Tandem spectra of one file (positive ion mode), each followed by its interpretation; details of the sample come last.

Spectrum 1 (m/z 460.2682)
107.0861 : 2%; 119.0861 : 44% "C9H11+"; 129.0544 : 1%; 135.0811 : 14% "C9H11O+"; 147.0673 : 1%; 281.1388 : 8% "C15H21O5+"; 295.1183 : 1%; 415.2099 : 57% "C24H31O6+ (loss of C2H7N)"; 460.2681 : 100% "precursor"
Best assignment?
Best ion formula, uncertain: C26H38NO6+. It comes off at 0.6 min.

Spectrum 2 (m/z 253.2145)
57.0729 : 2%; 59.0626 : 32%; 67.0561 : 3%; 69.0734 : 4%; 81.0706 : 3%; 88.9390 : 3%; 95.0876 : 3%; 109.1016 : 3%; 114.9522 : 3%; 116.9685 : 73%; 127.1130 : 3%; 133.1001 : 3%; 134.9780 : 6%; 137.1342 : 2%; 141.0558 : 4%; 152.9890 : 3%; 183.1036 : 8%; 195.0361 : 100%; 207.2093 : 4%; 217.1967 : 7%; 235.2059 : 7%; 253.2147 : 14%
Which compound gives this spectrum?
Best ion formula, uncertain: C16H29O2+. Another ion of the same compound would help confirm this. Much of the strong signal is not assigned to this ion. It comes off at 0.7 min.

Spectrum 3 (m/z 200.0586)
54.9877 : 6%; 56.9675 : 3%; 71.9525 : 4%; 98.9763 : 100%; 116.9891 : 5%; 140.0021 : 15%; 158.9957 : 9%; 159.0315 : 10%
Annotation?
Reads as calcium adduct ion (CaC7H14NO3+). It comes off at 1.0 min.

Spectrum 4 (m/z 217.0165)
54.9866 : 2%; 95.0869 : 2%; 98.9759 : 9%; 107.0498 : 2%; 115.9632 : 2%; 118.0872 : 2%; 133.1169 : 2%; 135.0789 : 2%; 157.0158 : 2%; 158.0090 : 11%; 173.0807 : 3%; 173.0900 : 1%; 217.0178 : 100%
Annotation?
Reads as iron adduct ion (FeC10H11NO+). It comes off at 1.0 min.

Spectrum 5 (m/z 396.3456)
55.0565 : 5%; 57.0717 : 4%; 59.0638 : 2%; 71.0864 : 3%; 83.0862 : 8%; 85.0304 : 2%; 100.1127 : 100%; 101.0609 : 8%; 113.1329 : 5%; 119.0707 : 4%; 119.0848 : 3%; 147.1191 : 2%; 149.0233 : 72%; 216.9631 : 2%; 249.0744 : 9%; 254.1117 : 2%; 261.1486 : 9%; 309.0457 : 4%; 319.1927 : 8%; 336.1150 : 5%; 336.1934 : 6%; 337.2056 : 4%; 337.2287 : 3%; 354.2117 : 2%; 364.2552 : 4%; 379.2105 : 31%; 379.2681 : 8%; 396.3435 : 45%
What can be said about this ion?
Low-mass fragments fit 113.1329 C8H17+, 100.1127 C6H14N+, 83.0862 C6H11+. It comes off at 0.9 min.

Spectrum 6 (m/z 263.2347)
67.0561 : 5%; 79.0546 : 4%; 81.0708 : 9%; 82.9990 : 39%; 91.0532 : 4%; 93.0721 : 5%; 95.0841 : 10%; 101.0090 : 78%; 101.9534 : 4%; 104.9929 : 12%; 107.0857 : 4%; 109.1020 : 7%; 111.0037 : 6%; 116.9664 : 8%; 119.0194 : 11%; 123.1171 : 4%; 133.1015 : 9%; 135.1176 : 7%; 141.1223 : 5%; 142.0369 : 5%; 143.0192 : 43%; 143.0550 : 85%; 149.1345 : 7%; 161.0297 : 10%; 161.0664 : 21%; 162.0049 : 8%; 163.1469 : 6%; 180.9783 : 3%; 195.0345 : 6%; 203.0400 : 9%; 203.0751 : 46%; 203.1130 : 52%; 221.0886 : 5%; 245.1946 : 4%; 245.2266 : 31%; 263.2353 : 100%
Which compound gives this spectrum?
Unknown. It comes off at 0.9 min.

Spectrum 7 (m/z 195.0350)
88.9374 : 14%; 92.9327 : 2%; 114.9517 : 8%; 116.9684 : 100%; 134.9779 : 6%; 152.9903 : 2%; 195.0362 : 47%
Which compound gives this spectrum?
Reads as inorganic or metal-containing ion. It comes off at 1.0 min.

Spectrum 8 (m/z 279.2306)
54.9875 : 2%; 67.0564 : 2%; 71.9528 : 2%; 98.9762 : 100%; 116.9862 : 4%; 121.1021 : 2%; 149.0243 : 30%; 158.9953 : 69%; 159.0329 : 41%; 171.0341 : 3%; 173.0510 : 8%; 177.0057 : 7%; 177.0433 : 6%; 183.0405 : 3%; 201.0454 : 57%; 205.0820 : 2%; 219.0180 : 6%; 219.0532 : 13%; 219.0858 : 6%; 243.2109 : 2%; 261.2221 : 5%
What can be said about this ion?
Ion formula C18H31O2+; adduct and structure open. Another ion of the same compound would help confirm this. Much of the strong signal is not assigned to this ion. It comes off at 0.9 min.

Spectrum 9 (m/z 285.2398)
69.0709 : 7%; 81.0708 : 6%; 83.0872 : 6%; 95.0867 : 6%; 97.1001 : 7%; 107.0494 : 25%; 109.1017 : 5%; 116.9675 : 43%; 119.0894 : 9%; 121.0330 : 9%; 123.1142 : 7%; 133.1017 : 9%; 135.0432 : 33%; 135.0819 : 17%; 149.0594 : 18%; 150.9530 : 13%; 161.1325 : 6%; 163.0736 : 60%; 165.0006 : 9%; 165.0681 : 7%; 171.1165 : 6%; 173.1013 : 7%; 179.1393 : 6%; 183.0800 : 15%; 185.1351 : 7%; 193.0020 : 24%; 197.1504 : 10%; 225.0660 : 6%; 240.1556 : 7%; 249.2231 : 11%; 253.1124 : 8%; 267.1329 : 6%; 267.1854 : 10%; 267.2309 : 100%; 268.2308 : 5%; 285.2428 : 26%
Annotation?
Mass differences fit H2O to 267.2309. Low-mass fragments fit 81.0708 C6H9+, 69.0709 C5H9+. It comes off at 0.8 min.

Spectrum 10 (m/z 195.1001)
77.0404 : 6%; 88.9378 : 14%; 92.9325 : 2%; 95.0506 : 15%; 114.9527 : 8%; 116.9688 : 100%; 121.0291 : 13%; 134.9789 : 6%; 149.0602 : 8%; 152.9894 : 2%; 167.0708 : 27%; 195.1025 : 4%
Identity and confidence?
Ion formula C11H15O3+; adduct and structure open. Much of the strong signal is not assigned to this ion. It comes off at 0.8 min.

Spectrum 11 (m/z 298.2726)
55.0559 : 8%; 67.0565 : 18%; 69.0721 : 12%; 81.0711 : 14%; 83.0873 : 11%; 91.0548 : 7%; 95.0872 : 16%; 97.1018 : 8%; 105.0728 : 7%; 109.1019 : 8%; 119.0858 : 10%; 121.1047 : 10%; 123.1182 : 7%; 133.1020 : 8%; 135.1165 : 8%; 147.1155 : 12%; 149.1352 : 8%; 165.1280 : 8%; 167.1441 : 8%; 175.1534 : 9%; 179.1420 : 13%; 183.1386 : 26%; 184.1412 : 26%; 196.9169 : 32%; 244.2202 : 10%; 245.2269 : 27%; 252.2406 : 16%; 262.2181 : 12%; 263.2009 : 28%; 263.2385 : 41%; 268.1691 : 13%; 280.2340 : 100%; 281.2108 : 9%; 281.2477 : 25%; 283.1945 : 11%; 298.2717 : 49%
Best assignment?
Ion formula C18H36NO2+; adduct and structure open. It comes off at 0.8 min.

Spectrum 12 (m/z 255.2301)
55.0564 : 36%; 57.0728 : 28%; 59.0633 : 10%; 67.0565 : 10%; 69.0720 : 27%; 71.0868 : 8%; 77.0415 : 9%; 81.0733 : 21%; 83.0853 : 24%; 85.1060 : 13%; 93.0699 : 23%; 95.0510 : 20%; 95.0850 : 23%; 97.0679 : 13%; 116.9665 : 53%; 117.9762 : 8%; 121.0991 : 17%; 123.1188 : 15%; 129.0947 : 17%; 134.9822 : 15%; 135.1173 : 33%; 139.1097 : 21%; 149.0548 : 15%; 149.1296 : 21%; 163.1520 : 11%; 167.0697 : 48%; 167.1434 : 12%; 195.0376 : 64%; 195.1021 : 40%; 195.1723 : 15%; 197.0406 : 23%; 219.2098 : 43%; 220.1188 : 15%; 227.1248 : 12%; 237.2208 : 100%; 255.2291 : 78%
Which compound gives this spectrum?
Mass differences fit H2O to 237.2208, 2 H2O to 219.2098. Low-mass fragments fit 95.0850 C7H11+, 83.0853 C6H11+. It comes off at 0.8 min.

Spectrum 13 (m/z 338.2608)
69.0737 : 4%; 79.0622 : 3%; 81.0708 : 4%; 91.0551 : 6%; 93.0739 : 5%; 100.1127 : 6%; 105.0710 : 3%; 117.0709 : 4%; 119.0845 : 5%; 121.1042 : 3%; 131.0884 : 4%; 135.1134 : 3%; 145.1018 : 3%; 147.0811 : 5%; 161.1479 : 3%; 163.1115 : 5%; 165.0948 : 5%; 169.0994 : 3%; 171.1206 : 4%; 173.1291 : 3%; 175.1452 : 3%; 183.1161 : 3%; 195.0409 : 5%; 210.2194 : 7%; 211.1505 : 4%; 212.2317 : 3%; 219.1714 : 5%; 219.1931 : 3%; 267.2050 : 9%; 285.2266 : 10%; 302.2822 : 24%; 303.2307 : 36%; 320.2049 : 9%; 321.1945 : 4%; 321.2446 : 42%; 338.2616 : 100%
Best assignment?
Low-mass fragments fit 145.1018 C11H13+, 117.0709 C9H9+, 100.1127 C6H14N+, 91.0551 C7H7+, 81.0708 C6H9+. It comes off at 0.9 min.

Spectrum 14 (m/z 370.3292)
55.0558 : 4%; 60.0826 : 3%; 79.0564 : 3%; 81.0715 : 3%; 83.0868 : 11%; 85.0292 : 21% "C4H5O2+"; 88.0783 : 2%; 93.0689 : 2%; 95.0863 : 3%; 100.1122 : 100% "C6H14N+"; 121.1005 : 3%; 135.1211 : 3%; 137.0610 : 2%; 144.1020 : 3%; 161.1189 : 3%; 167.1467 : 2%; 173.0991 : 3%; 191.1791 : 3%; 196.1729 : 2%; 209.1898 : 4% "C14H25O+"; 293.1770 : 10%; 299.1941 : 6%; 310.1817 : 2%; 311.1875 : 5%; 311.2236 : 12%; 317.2103 : 13%; 335.2194 : 12%; 335.2567 : 7%; 352.3068 : 3%; 353.2325 : 11%
Which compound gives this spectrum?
C22H44NO3+; most likely C22H43NO3 as [M+H]+. No structure assigned. It comes off at 0.8 min.

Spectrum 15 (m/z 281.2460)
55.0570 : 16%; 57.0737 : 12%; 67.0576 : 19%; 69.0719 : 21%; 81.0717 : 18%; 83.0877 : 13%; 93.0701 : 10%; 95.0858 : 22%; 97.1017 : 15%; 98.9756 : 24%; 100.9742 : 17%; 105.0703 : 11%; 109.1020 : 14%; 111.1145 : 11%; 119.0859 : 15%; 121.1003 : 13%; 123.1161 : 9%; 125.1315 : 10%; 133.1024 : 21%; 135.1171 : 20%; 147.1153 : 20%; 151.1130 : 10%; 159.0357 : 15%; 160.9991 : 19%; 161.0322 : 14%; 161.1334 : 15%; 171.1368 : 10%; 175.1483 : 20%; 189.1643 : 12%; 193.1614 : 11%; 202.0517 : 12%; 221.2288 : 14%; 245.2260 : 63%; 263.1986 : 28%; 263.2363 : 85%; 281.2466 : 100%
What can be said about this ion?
Ion formula C18H33O2+; adduct and structure open. It comes off at 0.8 min.

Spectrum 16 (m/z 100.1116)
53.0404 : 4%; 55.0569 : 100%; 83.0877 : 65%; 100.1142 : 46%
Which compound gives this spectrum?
Best ion formula, uncertain: C6H14N+. A better scan would help confirm this. It comes off at 1.0 min.

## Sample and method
Organism: Homo sapiens
This injection: strain: HepG2; material: cultured liver cells; method: positive mode QTOF
Study: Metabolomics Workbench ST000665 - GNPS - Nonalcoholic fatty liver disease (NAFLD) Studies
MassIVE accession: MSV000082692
